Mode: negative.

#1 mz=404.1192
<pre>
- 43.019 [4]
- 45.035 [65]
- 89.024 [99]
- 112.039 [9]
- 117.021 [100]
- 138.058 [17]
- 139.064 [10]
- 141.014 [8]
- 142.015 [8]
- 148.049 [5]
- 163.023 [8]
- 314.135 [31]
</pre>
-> Tentative composition C16H22NO11-. RT = 82 s Energy setting: 30.

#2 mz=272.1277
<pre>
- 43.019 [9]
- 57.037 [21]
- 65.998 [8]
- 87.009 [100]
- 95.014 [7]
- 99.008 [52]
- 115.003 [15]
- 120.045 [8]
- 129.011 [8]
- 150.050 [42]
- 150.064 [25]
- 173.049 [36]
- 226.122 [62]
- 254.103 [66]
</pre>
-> Tentative composition C16H18NO3-. A better scan would help confirm this. The spectrum may be mixed. RT = 83 s Energy setting: 30.

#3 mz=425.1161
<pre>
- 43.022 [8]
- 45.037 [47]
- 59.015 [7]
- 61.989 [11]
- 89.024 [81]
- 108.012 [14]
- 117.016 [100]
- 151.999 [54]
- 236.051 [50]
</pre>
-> By mass alone: 89.024 C3H5O3-, 59.015 C2H3O2-. Commonly read as 89.024 (lactate), though other structures fit. The spectrum may be mixed. RT = 83 s Energy setting: 30.

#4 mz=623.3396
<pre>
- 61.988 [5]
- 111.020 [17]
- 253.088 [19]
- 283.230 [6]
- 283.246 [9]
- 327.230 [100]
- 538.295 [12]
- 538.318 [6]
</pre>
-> Tentative composition C33H51O11-. This ion alone may not settle the call. RT = 84 s Energy setting: 30.

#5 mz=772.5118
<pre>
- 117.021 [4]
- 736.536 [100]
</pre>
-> A weak lead: HexCer 36:4;O3, C42H75NO9, [M+Cl]-. This ion alone may not settle the call. RT = 84 s Energy setting: 30.

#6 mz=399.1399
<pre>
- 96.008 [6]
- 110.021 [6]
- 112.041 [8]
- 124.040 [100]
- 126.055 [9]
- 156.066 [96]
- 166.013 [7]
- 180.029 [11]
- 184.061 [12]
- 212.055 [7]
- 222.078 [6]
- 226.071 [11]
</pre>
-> Probably not a sample metabolite as such: magnesium adduct ion, MgC16H25NO9-. RT = 84 s Energy setting: 30.

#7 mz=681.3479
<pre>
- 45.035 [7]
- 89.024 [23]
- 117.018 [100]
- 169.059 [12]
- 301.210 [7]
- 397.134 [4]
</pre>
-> By mass alone: 89.024 C3H5O3-, 45.035 C2H5O-. Commonly read as 89.024 (lactate), though other structures fit. RT = 85 s Energy setting: 30.

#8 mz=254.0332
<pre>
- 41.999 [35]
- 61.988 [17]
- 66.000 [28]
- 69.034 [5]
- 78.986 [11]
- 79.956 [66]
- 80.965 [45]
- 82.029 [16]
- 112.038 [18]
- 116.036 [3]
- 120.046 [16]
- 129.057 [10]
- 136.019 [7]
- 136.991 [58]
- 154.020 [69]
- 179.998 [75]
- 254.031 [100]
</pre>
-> Main product ions: 179.998 C4H6NO5S-, 136.991 C3H5O4S-. Tentative composition C7H12NO7S-. Likely class: Carboxylic acids and derivatives. RT = 86 s Energy setting: 30.

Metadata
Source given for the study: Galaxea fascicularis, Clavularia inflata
Acquired on: ABI Sciex 6600 TripleTOF
Study design: Two symbiotic corals, the stony coral Galaxea fascicularis and the soft coral Clavularia inflata, were exposed to acute heat stress (33 °C for 72 h) or kept at 27 °C. Whole holobiont metabolomes were compared to identify lineage-specific thermal responses.
Run details: material: whole coral holobiont; treatment: control (27 °C); method: HILIC, negative mode; time: 72 h; chromatography: HILIC; ACQUITY UPLC BEH Amide (100 x 2.1mm,1.7um)
Study: Lineage-Specific Thermal Tolerance Mechanisms in Stony and Soft Corals: Insights from Photophysiology and Metabolomics
Repository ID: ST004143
